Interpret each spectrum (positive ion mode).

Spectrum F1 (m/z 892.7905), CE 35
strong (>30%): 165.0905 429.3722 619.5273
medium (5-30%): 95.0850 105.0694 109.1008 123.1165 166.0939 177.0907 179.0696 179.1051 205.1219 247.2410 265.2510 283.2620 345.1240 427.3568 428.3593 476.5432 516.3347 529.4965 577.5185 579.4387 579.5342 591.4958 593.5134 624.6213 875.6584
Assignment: C55H106NO7+; most likely C55H102O7 as [M+NH4]+. No structure assigned. Class: Glycerolipids. This scan alone may not settle the call. The spectrum may be mixed. RT = 11.3 min.
Peaks: 95.0850: C7H11+; 105.0694: C8H9+; 109.1008: C8H13+; 123.1165: C9H15+; 165.0905: C10H13O2+; 177.0907: C11H13O2+; 179.0696: C10H11O3+; 205.1219: C13H17O2+; 247.2410: C18H31+; 265.2510: C18H33O+; 283.2620: C18H35O2+; 427.3568: C29H47O2+; 429.3722: C29H49O2+; 529.4965: C36H65O2+; 577.5185: C37H69O4+; 579.5342: C37H71O4+; 591.4958: C37H67O5+; 593.5134: C37H69O5+; 619.5273: C39H71O5+

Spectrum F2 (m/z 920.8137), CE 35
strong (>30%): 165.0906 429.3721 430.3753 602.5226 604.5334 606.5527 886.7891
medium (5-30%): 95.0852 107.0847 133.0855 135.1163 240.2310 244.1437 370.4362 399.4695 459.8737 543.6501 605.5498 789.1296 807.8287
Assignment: Small ions: 135.1163 C10H15+, 107.0847 C8H11+, 95.0852 C7H11+. RT = 11.3 min

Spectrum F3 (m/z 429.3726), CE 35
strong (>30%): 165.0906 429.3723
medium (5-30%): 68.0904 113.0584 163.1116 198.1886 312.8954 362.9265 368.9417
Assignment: Best ion formula, uncertain: C29H49O2+. This scan alone may not settle the call. RT = 11.3 min.
Peaks: 163.1116: C11H15O+; 165.0906: C10H13O2+; 429.3723: precursor

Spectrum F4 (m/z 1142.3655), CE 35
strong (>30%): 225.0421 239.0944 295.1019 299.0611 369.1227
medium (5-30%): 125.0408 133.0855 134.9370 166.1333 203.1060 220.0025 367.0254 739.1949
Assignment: Reads as siloxane background ion. This scan alone may not settle the call. RT = 11.3 min

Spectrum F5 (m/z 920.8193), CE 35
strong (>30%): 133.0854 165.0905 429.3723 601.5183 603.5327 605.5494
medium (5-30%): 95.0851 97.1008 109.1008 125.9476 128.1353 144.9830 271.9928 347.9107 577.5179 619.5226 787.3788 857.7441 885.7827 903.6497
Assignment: Best ion formula, uncertain: C57H108NO7+. RT = 11.3 min

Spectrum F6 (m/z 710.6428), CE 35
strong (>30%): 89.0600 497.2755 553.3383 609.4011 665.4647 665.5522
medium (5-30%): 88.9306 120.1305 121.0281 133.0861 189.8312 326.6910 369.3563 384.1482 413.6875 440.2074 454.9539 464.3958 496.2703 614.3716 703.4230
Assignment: Small ions: 89.0600 C4H9O2+. Often a marker: 89.0600 (polyethylene glycol unit); isomers are possible. The spectrum may be mixed. RT = 11.3 min

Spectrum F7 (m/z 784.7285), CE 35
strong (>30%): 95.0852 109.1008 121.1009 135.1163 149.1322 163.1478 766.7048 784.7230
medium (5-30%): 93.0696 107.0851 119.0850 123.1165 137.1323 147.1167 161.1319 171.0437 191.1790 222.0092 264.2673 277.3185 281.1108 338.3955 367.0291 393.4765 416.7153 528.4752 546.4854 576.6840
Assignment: Small ions: 163.1478 C12H19+, 161.1319 C12H17+, 149.1322 C11H17+, 147.1167 C11H15+, 137.1323 C10H17+, 135.1163 C10H15+, 123.1165 C9H15+, 121.1009 C9H13+, 119.0850 C9H11+, 109.1008 C8H13+, 107.0851 C8H11+, 95.0852 C7H11+, 93.0696 C7H9+. RT = 11.3 min

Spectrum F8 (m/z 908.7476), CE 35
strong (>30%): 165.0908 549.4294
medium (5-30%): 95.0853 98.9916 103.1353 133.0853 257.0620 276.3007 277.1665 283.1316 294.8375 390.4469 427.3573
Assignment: Small ions: 165.0908 C10H13O2+, 95.0853 C7H11+. RT = 11.3 min

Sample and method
Organism: Homo sapiens
Acquired on: Obitrap ID-X Tribrid
Study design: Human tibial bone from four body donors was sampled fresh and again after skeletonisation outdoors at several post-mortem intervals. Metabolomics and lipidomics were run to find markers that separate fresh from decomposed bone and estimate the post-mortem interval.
Sample: material: tibial bone; time: 219 days post-mortem; decomposition stage: Skeletonised; clinical group: deceased body donor; method: reversed-phase C18, positive ESI, lipidomics
Title: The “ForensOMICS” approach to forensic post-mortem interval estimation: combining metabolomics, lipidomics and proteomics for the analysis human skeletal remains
